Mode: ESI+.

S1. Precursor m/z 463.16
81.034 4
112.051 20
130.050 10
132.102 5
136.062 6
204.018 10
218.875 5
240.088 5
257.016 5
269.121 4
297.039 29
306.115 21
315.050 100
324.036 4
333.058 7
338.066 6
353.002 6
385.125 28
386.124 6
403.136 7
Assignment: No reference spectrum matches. No confident formula. By mass alone: 136.062 C5H6N5+, 130.050 C5H8NO3+, 112.051 C4H6N3O+. RT 245 s.

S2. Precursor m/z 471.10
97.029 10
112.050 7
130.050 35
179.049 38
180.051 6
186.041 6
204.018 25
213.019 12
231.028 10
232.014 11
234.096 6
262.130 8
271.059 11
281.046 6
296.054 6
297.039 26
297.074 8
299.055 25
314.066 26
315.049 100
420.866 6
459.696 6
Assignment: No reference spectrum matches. No confident formula. By mass alone: 130.050 C5H8NO3+, 112.050 C4H6N3O+, 97.029 C5H5O2+. RT 246 s.

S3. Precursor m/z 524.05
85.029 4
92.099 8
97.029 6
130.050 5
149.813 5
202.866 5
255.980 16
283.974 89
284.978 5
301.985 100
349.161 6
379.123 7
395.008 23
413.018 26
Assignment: Reads as inorganic or metal-containing ion. Estimated probability 0.80. RT 245 s.

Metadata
Species: Theonella swinhoei
Instrument: Q Exactive
Preparation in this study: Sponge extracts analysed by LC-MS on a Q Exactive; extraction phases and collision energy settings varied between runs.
Run details: material: sponge tissue
Project: Theonella swinhoei (white chemotype)
